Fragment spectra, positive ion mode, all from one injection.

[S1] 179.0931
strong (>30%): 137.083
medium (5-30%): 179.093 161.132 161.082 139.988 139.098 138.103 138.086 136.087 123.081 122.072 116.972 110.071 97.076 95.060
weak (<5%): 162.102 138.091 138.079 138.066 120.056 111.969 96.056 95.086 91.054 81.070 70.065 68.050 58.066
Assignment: C8H11N4O+; most likely C8H10N4O as [M+H]+. No structure assigned. Estimated probability 0.83. Elutes at 7.1 min.
Fragment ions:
- m/z 179.093 C8H11N4O+ precursor
- m/z 161.082 C8H9N4+ loss of H2O
- m/z 137.083 C6H9N4+ loss of C2H2O
- m/z 136.087 C7H10N3+ loss of HNCO
- m/z 122.072 C6H8N3+ loss of C2H3NO
- m/z 120.056 C6H6N3+ loss of C2H5NO
- m/z 110.071 C5H8N3+ loss of C3H3NO
- m/z 97.076 C5H9N2+ loss of C3H2N2O
- m/z 96.056 C4H6N3+ loss of C4H5NO
- m/z 95.060 C5H7N2+ loss of C3H4N2O
- m/z 68.050 C4H6N+

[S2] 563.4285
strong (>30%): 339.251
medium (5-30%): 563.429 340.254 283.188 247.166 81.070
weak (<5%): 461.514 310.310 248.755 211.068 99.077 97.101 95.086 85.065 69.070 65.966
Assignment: Ion formula probably C32H60NaO6+. Estimated probability 0.59. Elutes at 7.2 min.
Fragment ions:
- m/z 563.429 C32H60NaO6+ precursor
- m/z 339.251 C18H36NaO4+
- m/z 283.188 C14H28NaO4+
- m/z 247.166 C14H24NaO2+
- m/z 95.086 C7H11+
- m/z 81.070 C6H9+

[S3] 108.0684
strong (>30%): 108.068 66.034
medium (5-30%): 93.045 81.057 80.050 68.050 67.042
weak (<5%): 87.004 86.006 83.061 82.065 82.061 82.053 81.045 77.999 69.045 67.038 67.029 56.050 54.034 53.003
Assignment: Mass differences fit HCN to 81.057. Low-mass fragments fit 93.045 C5H5N2+, 80.050 C5H6N+, 69.045 C3H5N2+, 68.050 C4H6N+, 67.029 C3H3N2+, 66.034 C4H4N+. Elutes at 7.2 min.

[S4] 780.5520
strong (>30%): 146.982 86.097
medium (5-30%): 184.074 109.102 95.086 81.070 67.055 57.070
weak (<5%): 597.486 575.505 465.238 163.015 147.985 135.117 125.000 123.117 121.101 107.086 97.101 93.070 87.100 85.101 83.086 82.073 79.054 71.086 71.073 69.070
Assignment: C42H80NNaO8P+; most likely C42H80NO8P as [M+Na]+. No structure assigned. Class: Glycerophospholipids. Estimated probability 0.88. Elutes at 7.2 min.
Fragment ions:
- m/z 146.982 C2H5NaO4P+
- m/z 109.102 C8H13+
- m/z 95.086 C7H11+
- m/z 86.097 C5H12N+
- m/z 81.070 C6H9+
- m/z 67.055 C5H7+
- m/z 57.070 C4H9+

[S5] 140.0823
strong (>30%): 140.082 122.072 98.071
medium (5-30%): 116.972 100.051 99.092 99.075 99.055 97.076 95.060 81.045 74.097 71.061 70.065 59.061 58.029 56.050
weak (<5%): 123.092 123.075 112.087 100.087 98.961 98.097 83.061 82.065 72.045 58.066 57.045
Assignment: C6H10N3O+; most likely C6H9N3O as [M+H]+. No structure assigned. Estimated probability 0.85. Elutes at 7.2 min.
Fragment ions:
- m/z 140.082 C6H10N3O+ precursor
- m/z 122.072 C6H8N3+ loss of H2O
- m/z 100.051 C3H6N3O+ loss of C3H4
- m/z 99.055 C4H7N2O+ loss of C2H3N
- m/z 98.071 C4H8N3+ loss of C2H2O
- m/z 97.076 C5H9N2+ loss of HNCO
- m/z 95.060 C5H7N2+ loss of CH3NO
- m/z 82.065 C5H8N+ loss of CH2N2O
- m/z 81.045 C4H5N2+ loss of C2H5NO
- m/z 71.061 C3H7N2+ loss of C3H3NO
- m/z 70.065 C4H8N+ loss of C2H2N2O
- m/z 59.061 C2H7N2+ loss of C4H3NO
- m/z 58.066 C3H8N+ loss of C3H2N2O
- m/z 58.029 C2H4NO+ loss of C4H6N2
- m/z 57.045 C2H5N2+ loss of C4H5NO
- m/z 56.050 C3H6N+ loss of C3H4N2O

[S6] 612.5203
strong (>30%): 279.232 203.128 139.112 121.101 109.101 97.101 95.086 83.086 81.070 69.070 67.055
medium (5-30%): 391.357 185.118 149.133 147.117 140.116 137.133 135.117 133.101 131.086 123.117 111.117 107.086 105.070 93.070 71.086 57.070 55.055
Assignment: Likely the lipid FA 36:3;O4 (C36H66O6, [M+NH4]+). Estimated probability 0.82. Elutes at 7.3 min.
Fragment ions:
- m/z 391.357 C26H47O2+
- m/z 279.232 C18H31O2+
- m/z 203.128 C10H19O4+
- m/z 185.118 C10H17O3+
- m/z 149.133 C11H17+
- m/z 147.117 C11H15+
- m/z 139.112 C9H15O+
- m/z 137.133 C10H17+
- m/z 135.117 C10H15+
- m/z 133.101 C10H13+
- m/z 131.086 C10H11+
- m/z 123.117 C9H15+
- m/z 121.101 C9H13+
- m/z 111.117 C8H15+
- m/z 109.101 C8H13+
- m/z 107.086 C8H11+
- m/z 105.070 C8H9+
- m/z 97.101 C7H13+
- m/z 95.086 C7H11+
- m/z 93.070 C7H9+
- m/z 83.086 C6H11+
- m/z 81.070 C6H9+
- m/z 71.086 C5H11+
- m/z 69.070 C5H9+
- m/z 67.055 C5H7+
- m/z 57.070 C4H9+
- m/z 55.055 C4H7+

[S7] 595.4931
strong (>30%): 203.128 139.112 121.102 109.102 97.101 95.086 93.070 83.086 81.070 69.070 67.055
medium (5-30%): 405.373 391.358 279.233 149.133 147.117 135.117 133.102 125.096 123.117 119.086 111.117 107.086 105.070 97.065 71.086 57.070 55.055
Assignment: C36H67O6+; most likely C36H66O6 as [M+H]+. No structure assigned. Estimated probability 0.85. Elutes at 7.3 min.
Fragment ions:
- m/z 405.373 C27H49O2+
- m/z 391.358 C26H47O2+
- m/z 279.233 C18H31O2+
- m/z 203.128 C10H19O4+
- m/z 149.133 C11H17+
- m/z 147.117 C11H15+
- m/z 139.112 C9H15O+
- m/z 135.117 C10H15+
- m/z 133.102 C10H13+
- m/z 125.096 C8H13O+
- m/z 123.117 C9H15+
- m/z 121.102 C9H13+
- m/z 119.086 C9H11+
- m/z 111.117 C8H15+
- m/z 109.102 C8H13+
- m/z 107.086 C8H11+
- m/z 105.070 C8H9+
- m/z 97.101 C7H13+
- m/z 97.065 C6H9O+
- m/z 95.086 C7H11+
- m/z 93.070 C7H9+
- m/z 83.086 C6H11+
- m/z 81.070 C6H9+
- m/z 71.086 C5H11+
- m/z 69.070 C5H9+
- m/z 67.055 C5H7+
- m/z 57.070 C4H9+
- m/z 55.055 C4H7+

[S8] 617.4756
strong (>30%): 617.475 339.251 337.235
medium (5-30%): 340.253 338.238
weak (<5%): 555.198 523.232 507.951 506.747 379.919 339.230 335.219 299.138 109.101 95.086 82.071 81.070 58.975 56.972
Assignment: Ion formula probably C36H66NaO6+. Estimated probability 0.68. Elutes at 7.3 min.
Fragment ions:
- m/z 617.475 C36H66NaO6+ precursor
- m/z 339.251 C18H36NaO4+
- m/z 337.235 C18H34NaO4+
- m/z 335.219 C18H32NaO4+
- m/z 95.086 C7H11+
- m/z 81.070 C6H9+

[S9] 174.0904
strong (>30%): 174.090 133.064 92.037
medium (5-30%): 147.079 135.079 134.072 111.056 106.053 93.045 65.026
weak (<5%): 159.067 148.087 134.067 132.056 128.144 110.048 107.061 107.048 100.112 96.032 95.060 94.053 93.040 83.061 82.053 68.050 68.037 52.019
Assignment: Mass differences fit HCN to 147.079. Low-mass fragments fit 134.072 C7H8N3+, 132.056 C7H6N3+, 107.061 C6H7N2+, 100.112 C6H14N+. Elutes at 7.3 min.

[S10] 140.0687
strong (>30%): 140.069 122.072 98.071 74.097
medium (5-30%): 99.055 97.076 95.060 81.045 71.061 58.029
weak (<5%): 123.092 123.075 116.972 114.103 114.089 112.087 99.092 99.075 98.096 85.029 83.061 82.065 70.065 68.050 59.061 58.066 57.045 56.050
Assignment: Low-mass fragments fit 99.055 C4H7N2O+, 98.071 C4H8N3+, 95.060 C5H7N2+, 81.045 C4H5N2+, 71.061 C3H7N2+, 58.029 C2H4NO+. Elutes at 7.3 min.

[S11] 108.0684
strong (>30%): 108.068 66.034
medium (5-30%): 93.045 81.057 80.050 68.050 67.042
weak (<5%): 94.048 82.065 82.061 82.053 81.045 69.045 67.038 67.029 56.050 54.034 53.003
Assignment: Mass differences fit HCN to 81.057. Low-mass fragments fit 93.045 C5H5N2+, 80.050 C5H6N+, 68.050 C4H6N+, 67.029 C3H3N2+, 66.034 C4H4N+. Elutes at 7.4 min.

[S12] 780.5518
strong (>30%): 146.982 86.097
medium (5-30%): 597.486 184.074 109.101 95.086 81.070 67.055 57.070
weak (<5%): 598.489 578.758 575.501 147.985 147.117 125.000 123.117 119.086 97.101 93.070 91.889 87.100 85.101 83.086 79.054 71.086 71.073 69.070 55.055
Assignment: C42H80NNaO8P+; most likely C42H80NO8P as [M+Na]+. No structure assigned. Class: Glycerophospholipids. Estimated probability 0.88. Elutes at 7.4 min.
Fragment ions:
- m/z 146.982 C2H5NaO4P+
- m/z 109.101 C8H13+
- m/z 95.086 C7H11+
- m/z 86.097 C5H12N+
- m/z 81.070 C6H9+
- m/z 71.086 C5H11+
- m/z 67.055 C5H7+
- m/z 57.070 C4H9+

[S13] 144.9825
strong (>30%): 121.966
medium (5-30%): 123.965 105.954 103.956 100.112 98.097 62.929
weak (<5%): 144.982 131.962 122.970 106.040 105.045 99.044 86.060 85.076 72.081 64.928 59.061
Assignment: Reads as inorganic or metal-containing ion. Estimated probability 0.80. Elutes at 7.4 min.

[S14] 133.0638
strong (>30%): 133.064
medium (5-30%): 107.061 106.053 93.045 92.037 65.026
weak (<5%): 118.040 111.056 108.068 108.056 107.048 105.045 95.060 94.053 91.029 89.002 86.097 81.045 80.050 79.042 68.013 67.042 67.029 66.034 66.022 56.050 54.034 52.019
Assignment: Mass differences fit HCN to 106.053. Low-mass fragments fit 118.040 C6H4N3+, 105.045 C6H5N2+, 93.045 C5H5N2+, 91.029 C5H3N2+, 86.097 C5H12N+, 67.029 C3H3N2+, 66.034 C4H4N+, 56.050 C3H6N+. Elutes at 7.5 min.

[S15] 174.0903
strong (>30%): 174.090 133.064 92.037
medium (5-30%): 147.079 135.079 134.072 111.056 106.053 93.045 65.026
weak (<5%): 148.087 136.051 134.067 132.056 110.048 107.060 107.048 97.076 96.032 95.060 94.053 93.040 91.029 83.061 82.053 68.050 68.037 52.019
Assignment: Mass differences fit HCN to 147.079. Low-mass fragments fit 134.072 C7H8N3+, 132.056 C7H6N3+, 107.060 C6H7N2+. Elutes at 7.5 min.

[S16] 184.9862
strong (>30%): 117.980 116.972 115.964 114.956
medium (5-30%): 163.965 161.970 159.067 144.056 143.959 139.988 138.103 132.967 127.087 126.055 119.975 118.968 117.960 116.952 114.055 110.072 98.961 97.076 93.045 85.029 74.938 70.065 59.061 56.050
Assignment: Reads as inorganic or metal-containing ion. Estimated probability 0.80. Elutes at 7.5 min.

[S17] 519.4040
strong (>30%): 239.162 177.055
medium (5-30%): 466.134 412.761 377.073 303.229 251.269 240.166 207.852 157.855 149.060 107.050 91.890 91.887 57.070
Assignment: Low-mass fragments fit 107.050 C7H7O+, 57.070 C4H9+. Elutes at 7.6 min.

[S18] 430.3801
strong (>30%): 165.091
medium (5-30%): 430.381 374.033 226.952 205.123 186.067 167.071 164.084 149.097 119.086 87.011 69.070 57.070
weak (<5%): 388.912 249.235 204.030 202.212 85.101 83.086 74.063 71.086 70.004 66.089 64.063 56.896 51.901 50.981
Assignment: Low-mass fragments fit 167.071 C9H11O3+, 149.097 C10H13O+, 119.086 C9H11+, 69.070 C5H9+, 57.070 C4H9+. Elutes at 7.6 min.

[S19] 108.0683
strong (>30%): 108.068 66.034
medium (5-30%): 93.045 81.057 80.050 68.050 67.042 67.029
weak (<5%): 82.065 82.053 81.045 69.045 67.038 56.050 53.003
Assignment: Mass differences fit HCN to 81.057. Low-mass fragments fit 93.045 C5H5N2+, 80.050 C5H6N+, 68.050 C4H6N+, 67.029 C3H3N2+, 66.034 C4H4N+. Elutes at 7.6 min.

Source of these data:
Sample origin: Homo sapiens
MS platform: Q Exactive
Study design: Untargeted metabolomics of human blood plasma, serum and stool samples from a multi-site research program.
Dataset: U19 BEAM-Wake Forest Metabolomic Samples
Keywords: Serum, Plasma, Fecal
